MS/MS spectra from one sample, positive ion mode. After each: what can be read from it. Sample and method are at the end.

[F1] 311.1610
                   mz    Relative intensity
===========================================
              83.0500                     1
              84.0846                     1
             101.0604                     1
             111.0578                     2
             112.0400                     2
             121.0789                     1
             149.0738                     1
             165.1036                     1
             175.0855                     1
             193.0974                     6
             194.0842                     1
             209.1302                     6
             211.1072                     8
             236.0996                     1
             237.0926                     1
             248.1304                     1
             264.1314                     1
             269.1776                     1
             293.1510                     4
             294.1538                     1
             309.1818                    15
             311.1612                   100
Best ion formula, uncertain: C15H23N2O5+. Another ion of the same compound would help confirm this. Eluted at 2.4 min.

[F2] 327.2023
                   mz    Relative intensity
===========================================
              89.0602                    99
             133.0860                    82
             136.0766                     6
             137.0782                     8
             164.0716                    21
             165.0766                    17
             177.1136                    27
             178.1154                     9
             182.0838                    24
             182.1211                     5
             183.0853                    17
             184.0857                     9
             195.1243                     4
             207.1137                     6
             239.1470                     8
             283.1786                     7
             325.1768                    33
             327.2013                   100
[M+H]+ of C14H30O8, probably heptaethylene glycol, OCCOCCOCCOCCOCCOCCOCCO. Likely class: Organooxygen compounds. Eluted at 2.3 min.
Fragment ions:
- 327.2013: C14H31O8+ (precursor)
- 195.1243: C8H19O5+
- 177.1136: C8H17O4+
- 165.0766: C6H13O5+
- 133.0860: C6H13O3+
- 89.0602: C4H9O2+
Chance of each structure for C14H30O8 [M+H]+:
- heptaethylene glycol, OCCOCCOCCOCCOCCOCCOCCO 0.89
- something else 0.11

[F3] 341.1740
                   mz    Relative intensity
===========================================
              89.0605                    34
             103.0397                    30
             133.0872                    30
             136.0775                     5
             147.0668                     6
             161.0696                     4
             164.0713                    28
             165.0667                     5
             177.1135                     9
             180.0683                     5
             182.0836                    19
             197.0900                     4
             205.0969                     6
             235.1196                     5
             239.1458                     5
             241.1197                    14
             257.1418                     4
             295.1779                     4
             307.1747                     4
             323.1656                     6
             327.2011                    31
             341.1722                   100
Neutral losses: H2O to 323.1656. Small ions: 133.0872 C6H13O3+, 103.0397 C4H7O3+, 89.0605 C4H9O2+. Often a marker: 133.0872 (polyethylene glycol unit), 89.0605 (polyethylene glycol unit); isomers are possible. No formula scored well. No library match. Eluted at 2.3 min.

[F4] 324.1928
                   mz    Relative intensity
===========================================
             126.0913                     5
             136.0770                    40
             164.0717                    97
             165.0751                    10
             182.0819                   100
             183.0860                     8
Best ion formula, uncertain: C16H26N3O4+. Eluted at 2.3 min.
Fragment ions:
- 182.0819: C9H12NO3+
- 164.0717: C9H10NO2+
- 136.0770: C8H10NO+
- 126.0913: C7H12NO+

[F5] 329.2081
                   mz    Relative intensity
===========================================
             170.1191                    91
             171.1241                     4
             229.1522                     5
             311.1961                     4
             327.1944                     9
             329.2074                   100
Small ions: 170.1191 C9H16NO2+. Formula candidates: C16H29N2O5+ (35% of fragment height). The first would be C16H28N2O5 as [M+H]+. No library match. Eluted at 2.4 min.

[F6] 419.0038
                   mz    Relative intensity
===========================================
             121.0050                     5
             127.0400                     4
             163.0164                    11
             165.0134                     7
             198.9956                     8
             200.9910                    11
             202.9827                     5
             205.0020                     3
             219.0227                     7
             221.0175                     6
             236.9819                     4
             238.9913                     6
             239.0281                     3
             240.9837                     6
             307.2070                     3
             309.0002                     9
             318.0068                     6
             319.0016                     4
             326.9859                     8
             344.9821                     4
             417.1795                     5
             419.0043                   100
Composition C12H19Cl3NaO8+; not identified further. Another ion of the same compound would help confirm this. Eluted at 2.4 min.

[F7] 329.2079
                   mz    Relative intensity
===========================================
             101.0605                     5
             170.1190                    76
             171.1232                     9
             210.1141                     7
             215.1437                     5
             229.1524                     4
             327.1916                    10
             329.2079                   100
Small ions: 170.1190 C9H16NO2+, 101.0605 C5H9O2+. Formula candidates: C16H29N2O5+ (37% of fragment height). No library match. Eluted at 2.4 min.

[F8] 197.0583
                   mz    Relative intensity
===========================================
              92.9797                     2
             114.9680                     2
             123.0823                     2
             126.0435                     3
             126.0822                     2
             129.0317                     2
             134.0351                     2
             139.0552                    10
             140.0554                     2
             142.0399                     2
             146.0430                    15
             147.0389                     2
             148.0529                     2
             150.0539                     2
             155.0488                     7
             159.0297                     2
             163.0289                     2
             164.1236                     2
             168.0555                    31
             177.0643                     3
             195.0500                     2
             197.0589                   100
Best ion formula, uncertain: C11H10NaO2+. Another ion of the same compound would help confirm this. Eluted at 2.4 min.
Fragment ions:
- 197.0589: C11H10NaO2+ (precursor)
- 168.0555: C10H9NaO+•
- 139.0552: C11H7+ (loss of H3NaO2)
- 129.0317: C7H6NaO+ (loss of C4H4O)

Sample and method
Source: Homo sapiens
Acquired on: maXis impact HD
Preparation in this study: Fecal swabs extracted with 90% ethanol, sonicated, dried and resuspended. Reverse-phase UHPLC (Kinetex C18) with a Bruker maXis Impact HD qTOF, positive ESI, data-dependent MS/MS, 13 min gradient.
Extract: 90% ethanol-water
Material: stool (fecal swab)
Method: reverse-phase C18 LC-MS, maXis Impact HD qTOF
Study: American Gut Phase 1 - Metabolomics
Keywords: human, stool, fecal, metabolome
MassIVE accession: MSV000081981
